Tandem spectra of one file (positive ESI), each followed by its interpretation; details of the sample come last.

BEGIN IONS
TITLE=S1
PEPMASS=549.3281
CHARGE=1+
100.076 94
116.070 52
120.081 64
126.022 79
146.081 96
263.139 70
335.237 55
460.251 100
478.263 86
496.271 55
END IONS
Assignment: Small ions: 146.081 C6H12NO3+, 120.081 C8H10N+, 116.070 C5H10NO2+, 100.076 C5H10NO+. Often a marker: 120.081 (phenylalanine immonium); isomers are possible. Retention time: 269 s.

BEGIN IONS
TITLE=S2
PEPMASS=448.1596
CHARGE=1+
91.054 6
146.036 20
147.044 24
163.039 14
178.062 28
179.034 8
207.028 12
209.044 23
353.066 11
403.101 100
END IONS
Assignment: C22H26NO9+; most likely C22H22O9 as [M+NH4]+. No structure assigned. Retention time: 278 s.
Peaks:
- 403.101 C20H19O9+ (C2H7N lost)
- 353.066 C19H13O7+ (C3H13NO2 lost)
- 209.044 C10H9O5+
- 207.028 C10H7O5+
- 179.034 C9H7O4+
- 178.062 C10H10O3+•
- 163.039 C9H7O3+
- 147.044 C9H7O2+
- 146.036 C9H6O2+•
- 91.054 C7H7+

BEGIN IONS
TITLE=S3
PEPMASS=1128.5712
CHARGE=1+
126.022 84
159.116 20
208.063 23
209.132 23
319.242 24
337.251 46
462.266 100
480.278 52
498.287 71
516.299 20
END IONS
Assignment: Small ions: 159.116 C12H15+. Retention time: 293 s.

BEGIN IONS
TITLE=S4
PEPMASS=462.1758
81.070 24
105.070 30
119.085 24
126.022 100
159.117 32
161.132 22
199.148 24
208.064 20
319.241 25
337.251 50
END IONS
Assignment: C23H28NO9+; most likely C23H24O9 as [M+NH4]+. No structure assigned. A better scan would help confirm this. Retention time: 295 s.
Peaks:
- 199.148 C15H19+
- 161.132 C12H17+
- 159.117 C12H15+
- 119.085 C9H11+
- 105.070 C8H9+
- 81.070 C6H9+
Ranked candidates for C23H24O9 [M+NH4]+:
- CCOc1c(OC)cc(C2Oc3c(OC)cc4ccc(=O)oc4c3OC2CO)cc1OC (in silico): 13%
- not listed: 87%

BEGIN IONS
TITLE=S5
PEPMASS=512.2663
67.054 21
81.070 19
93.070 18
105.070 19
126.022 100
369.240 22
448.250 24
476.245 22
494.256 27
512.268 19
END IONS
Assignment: C26H42NO7S+; most likely C26H41NO7S as [M+H]+. No structure assigned. Class: Steroids and steroid derivatives. Retention time: 308 s.
Peaks:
- 512.268 precursor
- 494.256 C26H40NO6S+ (H2O lost)
- 476.245 C26H38NO5S+ (2 H2O lost)
- 448.250 C25H38NO4S+ (CH2O2 + H2O lost)
- 126.022 C2H8NO3S+
- 105.070 C8H9+
- 93.070 C7H9+
- 81.070 C6H9+
- 67.054 C5H7+

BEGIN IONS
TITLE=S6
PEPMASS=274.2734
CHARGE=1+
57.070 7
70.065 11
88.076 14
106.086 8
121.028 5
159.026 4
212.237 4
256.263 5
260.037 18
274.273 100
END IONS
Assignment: The ion is C16H36NO2+. Class: Fatty Acyls. Retention time: 361 s.
Peaks:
- 274.273 precursor
- 256.263 C16H34NO+ (H2O lost)
- 212.237 C14H30N+ (C2H6O2 lost)
- 57.070 C4H9+

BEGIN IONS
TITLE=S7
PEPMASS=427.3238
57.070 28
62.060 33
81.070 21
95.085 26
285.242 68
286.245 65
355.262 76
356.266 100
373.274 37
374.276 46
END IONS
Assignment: The ion is C24H44NO5+. Class: Steroids and steroid derivatives. The selected precursor is its M+1 isotope peak. Retention time: 413 s.

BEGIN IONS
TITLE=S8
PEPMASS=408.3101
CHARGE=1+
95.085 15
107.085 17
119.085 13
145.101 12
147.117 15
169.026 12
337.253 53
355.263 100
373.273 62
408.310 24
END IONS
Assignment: [M+NH4]+ of C24H38O4; a weak lead is 7alpha-hydroxy-3-oxo-5beta-cholan-24-oate, CC(CCC(=O)O)C1CCC2C3C(O)CC4CC(=O)CCC4(C)C3CCC12C or something close to it. Class: Steroids and steroid derivatives. Retention time: 461 s.
Peaks:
- 408.310 precursor
- 373.273 C24H37O3+ (H2O + NH3 lost)
- 355.263 C24H35O2+ (2 H2O + NH3 lost)
- 337.253 C24H33O+ (H9NO3 lost)
- 147.117 C11H15+
- 145.101 C11H13+
- 119.085 C9H11+
- 107.085 C8H11+
- 95.085 C7H11+
Ranked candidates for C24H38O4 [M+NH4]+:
- Apocholic acid, CC(CCC(=O)O)C1CCC2=C3CCC4CC(O)CCC4(C)C3CC(O)C21C: 30%
- 7alpha-hydroxy-3-oxo-5beta-cholan-24-oate, CC(CCC(=O)O)C1CCC2C3C(O)CC4CC(=O)CCC4(C)C3CCC12C: 12%
- not listed: 58%

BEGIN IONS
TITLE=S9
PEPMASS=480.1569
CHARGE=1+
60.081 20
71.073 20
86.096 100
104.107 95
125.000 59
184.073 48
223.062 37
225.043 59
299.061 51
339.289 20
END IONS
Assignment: Small ions: 104.107 C5H14NO+, 86.096 C5H12N+, 60.081 C3H10N+. Often a marker: 104.107 (choline); isomers are possible. Retention time: 495 s.

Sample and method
Organism: Mus musculus
Instrument: Q Exactive
Study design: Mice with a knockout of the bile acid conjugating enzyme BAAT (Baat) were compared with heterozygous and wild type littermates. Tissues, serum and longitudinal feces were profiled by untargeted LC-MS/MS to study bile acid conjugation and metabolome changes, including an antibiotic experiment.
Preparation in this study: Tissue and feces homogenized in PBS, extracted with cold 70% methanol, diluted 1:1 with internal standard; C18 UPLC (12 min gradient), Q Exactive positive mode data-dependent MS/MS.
Genotype: heterozygous Baat knockout
Material: feces
Extract: 70% methanol
Study: BAAT knockout mouse metabolome
Keywords: Mouse, bile acid, BAAT
